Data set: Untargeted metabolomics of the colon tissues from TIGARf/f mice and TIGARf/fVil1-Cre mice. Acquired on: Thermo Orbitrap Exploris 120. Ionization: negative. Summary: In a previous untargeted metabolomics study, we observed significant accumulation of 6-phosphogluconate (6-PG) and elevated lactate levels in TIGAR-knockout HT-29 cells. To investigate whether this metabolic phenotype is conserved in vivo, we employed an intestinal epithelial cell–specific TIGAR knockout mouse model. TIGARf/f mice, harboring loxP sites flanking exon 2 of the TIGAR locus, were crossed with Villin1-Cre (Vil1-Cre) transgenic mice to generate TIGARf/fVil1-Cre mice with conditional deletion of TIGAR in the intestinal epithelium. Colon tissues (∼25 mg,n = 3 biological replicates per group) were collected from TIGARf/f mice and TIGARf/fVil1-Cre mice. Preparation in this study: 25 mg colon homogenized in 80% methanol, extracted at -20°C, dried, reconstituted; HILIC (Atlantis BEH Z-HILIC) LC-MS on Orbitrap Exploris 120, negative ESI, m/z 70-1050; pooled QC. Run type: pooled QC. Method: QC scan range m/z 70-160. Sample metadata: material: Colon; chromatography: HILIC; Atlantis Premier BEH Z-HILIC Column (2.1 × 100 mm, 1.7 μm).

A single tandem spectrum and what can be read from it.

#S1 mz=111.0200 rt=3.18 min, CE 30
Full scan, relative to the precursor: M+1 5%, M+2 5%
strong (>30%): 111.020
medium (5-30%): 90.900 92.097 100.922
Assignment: Tentative composition C4H3N2O2-.
